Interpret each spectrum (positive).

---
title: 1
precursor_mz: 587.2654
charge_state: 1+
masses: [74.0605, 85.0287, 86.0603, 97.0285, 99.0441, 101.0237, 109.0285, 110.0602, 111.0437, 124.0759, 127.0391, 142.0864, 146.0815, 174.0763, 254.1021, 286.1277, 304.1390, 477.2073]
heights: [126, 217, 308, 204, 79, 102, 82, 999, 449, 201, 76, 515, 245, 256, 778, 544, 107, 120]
Formula candidates: C23H43N2O15+ (score 0.39, explains 100%). Fragments with one fitting formula: 146.0815 C6H12NO3+, 142.0864 C7H12NO2+, 127.0391 C6H7O3+, 124.0759 C7H10NO+, 110.0602 C6H8NO+, 109.0285 C6H5O2+, 101.0237 C4H5O3+, 99.0441 C5H7O2+, 97.0285 C5H5O2+, 86.0603 C4H8NO+, 85.0287 C4H5O2+, 74.0605 C3H8NO+. tR 25 s.

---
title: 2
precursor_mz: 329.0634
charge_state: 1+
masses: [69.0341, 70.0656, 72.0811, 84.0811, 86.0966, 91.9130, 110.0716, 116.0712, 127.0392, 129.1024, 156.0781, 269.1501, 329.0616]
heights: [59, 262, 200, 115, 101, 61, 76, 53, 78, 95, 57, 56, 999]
Fragments with one fitting formula: 129.1024 C6H13N2O+, 127.0392 C6H7O3+, 116.0712 C5H10NO2+, 86.0966 C5H12N+, 84.0811 C5H10N+, 72.0811 C4H10N+, 70.0656 C4H8N+, 69.0341 C4H5O+. tR 26 s.

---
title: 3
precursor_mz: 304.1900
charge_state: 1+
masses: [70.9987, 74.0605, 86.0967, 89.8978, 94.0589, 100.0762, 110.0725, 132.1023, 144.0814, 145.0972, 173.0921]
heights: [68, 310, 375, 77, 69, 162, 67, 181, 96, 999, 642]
Fragments with one fitting formula: 144.0814 C10H10N+, 132.1023 C6H14NO2+, 100.0762 C5H10NO+, 86.0967 C5H12N+, 74.0605 C3H8NO+. tR 56 s.

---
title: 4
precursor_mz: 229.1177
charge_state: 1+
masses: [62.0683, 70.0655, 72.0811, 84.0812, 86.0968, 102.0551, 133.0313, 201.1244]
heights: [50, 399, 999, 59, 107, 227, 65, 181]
ion: [null, "C4H8N+", "C4H10N+", "C5H10N+", "C5H12N+", "C4H8NO2+", null, "C9H17N2O3+ (loss of CO)"]
Tentative composition C10H17N2O4+. Likely class: Carboxylic acids and derivatives. tR 144 s.

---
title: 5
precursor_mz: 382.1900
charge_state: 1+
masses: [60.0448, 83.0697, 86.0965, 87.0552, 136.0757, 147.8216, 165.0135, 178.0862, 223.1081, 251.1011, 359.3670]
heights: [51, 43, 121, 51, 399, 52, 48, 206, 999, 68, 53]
Fragments with one fitting formula: 87.0552 C3H7N2O+, 86.0965 C5H12N+, 60.0448 C2H6NO+. tR 145 s.

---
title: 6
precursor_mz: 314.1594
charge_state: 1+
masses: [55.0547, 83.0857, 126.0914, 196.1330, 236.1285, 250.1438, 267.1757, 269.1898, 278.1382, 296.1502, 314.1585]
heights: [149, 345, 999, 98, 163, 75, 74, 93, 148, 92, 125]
ion: ["C4H7+", "C6H11+", "C7H12NO+", "C11H18NO2+", "C13H18NO3+ (loss of C2H6O3)", "C14H20NO3+ (loss of CH2O2 + H2O)", null, null, "C15H20NO4+ (loss of 2 H2O)", "C15H22NO5+ (loss of H2O)", "C15H24NO6+ (precursor)"]
Composition C15H24NO6+; not identified further. A better scan would help confirm this. tR 201 s.

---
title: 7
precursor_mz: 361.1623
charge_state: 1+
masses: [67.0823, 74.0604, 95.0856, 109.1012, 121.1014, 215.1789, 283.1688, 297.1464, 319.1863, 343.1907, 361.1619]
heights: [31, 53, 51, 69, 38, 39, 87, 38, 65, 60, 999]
Tentative composition C18H26NaO6+. Another ion of the same compound would help confirm this. tR 230 s.

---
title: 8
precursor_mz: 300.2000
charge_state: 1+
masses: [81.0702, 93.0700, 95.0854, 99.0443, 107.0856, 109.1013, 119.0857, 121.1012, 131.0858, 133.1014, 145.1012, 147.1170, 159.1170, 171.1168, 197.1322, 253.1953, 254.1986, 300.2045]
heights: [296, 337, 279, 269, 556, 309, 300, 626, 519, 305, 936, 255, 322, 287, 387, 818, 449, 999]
Fragments with one fitting formula: 121.1012 C9H13+, 109.1013 C8H13+, 107.0856 C8H11+, 99.0443 C5H7O2+, 95.0854 C7H11+, 93.0700 C7H9+, 81.0702 C6H9+. tR 238 s.

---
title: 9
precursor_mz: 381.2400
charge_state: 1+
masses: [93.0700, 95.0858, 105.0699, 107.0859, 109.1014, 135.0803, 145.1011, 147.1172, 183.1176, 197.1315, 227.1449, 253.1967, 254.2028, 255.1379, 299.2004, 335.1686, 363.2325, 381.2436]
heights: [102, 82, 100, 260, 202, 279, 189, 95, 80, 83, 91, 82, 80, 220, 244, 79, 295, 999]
ion: ["C7H9+", "C7H11+", "C8H9+", "C8H11+", "C8H13+", "C9H11O+", "C11H13+", "C11H15+", "C14H15+", null, null, null, "C19H26+•", "C17H19O2+", "C20H27O2+ (loss of C5H6O)", null, "C25H31O2+ (loss of H2O)", "C25H33O3+ (precursor)"]
Tentative composition C25H33O3+. tR 252 s.

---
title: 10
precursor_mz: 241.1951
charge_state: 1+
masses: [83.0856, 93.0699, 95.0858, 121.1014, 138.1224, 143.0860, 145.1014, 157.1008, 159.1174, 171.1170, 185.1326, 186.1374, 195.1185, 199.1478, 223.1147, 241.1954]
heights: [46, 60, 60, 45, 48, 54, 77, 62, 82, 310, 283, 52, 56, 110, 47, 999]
ion: ["C6H11+", "C7H9+", "C7H11+", "C9H13+", null, "C11H11+ (loss of C7H14)", "C11H13+ (loss of C7H12)", "C12H13+ (loss of C6H12)", "C12H15+ (loss of C6H10)", "C13H15+ (loss of C5H10)", "C14H17+ (loss of C4H8)", null, null, "C15H19+ (loss of C3H6)", null, "C18H25+ (precursor)"]
Composition C18H25+; not identified further. A better scan would help confirm this. tR 255 s.
Chance of each structure for C18H28O2 [M+H-2H2O]+: Bolandiol, CC12CCC3C4CCC(O)C=C4CCC3C1CCC2O (0.13); none of these (0.87)

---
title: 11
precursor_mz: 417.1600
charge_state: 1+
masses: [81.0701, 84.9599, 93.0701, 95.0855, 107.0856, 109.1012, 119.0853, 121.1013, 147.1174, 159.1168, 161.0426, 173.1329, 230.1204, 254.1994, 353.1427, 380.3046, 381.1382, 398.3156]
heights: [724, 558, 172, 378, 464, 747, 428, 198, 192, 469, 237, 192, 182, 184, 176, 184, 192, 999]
Neutral losses: 2 H2O to 381.1382. Fragments with one fitting formula: 173.1329 C13H17+, 159.1168 C12H15+, 147.1174 C11H15+, 121.1013 C9H13+, 119.0853 C9H11+, 109.1012 C8H13+, 107.0856 C8H11+, 95.0855 C7H11+, 93.0701 C7H9+, 81.0701 C6H9+. tR 269 s.

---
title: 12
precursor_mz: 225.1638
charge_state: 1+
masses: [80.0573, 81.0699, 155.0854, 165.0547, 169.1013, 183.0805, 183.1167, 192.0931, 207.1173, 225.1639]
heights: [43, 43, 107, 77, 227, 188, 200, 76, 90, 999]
ion: [null, "C6H9+", "C12H11+ (loss of C5H10)", null, "C13H13+ (loss of C4H8)", null, "C14H15+ (loss of C3H6)", null, null, "C17H21+ (precursor)"]
Tentative composition C17H21+. tR 281 s.

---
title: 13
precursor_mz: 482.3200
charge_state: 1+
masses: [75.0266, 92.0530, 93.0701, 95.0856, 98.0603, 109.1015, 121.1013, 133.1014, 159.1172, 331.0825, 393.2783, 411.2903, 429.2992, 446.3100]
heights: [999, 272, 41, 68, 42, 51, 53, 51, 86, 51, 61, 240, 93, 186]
Fragments with one fitting formula: 159.1172 C12H15+, 133.1014 C10H13+, 121.1013 C9H13+, 109.1015 C8H13+, 95.0856 C7H11+. tR 282 s.

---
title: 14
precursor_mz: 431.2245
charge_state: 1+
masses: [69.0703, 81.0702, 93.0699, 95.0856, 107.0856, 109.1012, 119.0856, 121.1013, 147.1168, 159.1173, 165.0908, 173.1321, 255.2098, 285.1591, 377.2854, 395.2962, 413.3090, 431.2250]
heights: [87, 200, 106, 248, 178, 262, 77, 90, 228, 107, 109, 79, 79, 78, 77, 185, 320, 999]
Fragments with one fitting formula: 173.1321 C13H17+, 159.1173 C12H15+, 147.1168 C11H15+, 121.1013 C9H13+, 119.0856 C9H11+, 109.1012 C8H13+, 107.0856 C8H11+, 95.0856 C7H11+, 93.0699 C7H9+, 81.0702 C6H9+, 69.0703 C5H9+. tR 285 s.

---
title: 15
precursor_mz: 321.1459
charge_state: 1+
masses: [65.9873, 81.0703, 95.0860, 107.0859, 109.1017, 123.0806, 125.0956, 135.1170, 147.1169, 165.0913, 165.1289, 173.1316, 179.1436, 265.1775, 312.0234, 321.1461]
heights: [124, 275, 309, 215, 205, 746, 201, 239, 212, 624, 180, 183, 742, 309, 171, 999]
ion: [null, "C6H9+", "C7H11+", "C8H11+", "C8H13+", "C8H11O+", "C8H13O+", "C10H15+", "C11H15+", "C10H13O2+", null, "C13H17+", "C12H19O+", null, null, "C19H22NaO3+ (precursor)"]
Tentative composition C19H22NaO3+. Possibly formed in the source. tR 297 s.

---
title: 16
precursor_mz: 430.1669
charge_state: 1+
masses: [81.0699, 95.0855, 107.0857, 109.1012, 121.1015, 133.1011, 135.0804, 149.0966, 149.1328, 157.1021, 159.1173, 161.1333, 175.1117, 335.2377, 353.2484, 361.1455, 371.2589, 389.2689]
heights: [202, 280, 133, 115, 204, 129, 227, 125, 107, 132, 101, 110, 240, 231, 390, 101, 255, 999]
Fragments with one fitting formula: 161.1333 C12H17+, 159.1173 C12H15+, 157.1021 C12H13+, 149.1328 C11H17+, 149.0966 C10H13O+, 135.0804 C9H11O+, 133.1011 C10H13+, 121.1015 C9H13+, 109.1012 C8H13+, 107.0857 C8H11+, 95.0855 C7H11+, 81.0699 C6H9+. tR 334 s.

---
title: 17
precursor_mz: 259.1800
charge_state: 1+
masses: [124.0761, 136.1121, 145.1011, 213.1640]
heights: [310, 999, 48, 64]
ion: ["C7H10NO+", "C9H14N+", "C11H13+", null]
Tentative composition C16H23N2O+. tR 342 s.

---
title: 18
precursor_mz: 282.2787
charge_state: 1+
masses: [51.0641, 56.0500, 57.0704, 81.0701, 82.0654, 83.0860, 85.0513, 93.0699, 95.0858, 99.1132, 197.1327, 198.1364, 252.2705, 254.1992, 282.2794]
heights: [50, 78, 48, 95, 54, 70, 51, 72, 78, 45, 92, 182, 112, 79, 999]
Ion C18H36NO+, likely [M+H]+ of C18H35NO; structure open. tR 354 s.

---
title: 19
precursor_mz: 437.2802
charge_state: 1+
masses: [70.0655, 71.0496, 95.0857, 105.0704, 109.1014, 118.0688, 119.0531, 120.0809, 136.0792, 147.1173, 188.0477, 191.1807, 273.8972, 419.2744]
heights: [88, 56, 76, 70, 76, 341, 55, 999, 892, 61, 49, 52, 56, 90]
Fragments with one fitting formula: 147.1173 C11H15+, 120.0809 C8H10N+, 109.1014 C8H13+, 105.0704 C8H9+, 95.0857 C7H11+, 71.0496 C4H7O+, 70.0655 C4H8N+. tR 372 s.

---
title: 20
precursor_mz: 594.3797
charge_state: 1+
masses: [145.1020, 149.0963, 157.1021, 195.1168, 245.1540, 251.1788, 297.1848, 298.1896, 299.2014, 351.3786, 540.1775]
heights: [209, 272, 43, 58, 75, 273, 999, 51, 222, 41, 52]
Formula candidates: C36H52NO6+ (score 0.67, explains 85%). Under C36H52NO6+: fragment formulas: 299.2014 C20H27O2+, 297.1848 C20H25O2+, 251.1788 C19H23+, 245.1540 C16H21O2+, 195.1168 C15H15+, 157.1021 C12H13+, 149.0963 C10H13O+, 145.1020 C11H13+. tR 435 s.

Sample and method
Species: Rattus norvegicus
Mass spectrometer: Q Exactive
Preparation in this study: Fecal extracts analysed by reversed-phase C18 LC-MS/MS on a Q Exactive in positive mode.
Run details: setting: chronic disruption of rhythms; treatment: prebiotic diet; material: feces
Study: ONR Primary - Rat - fecal
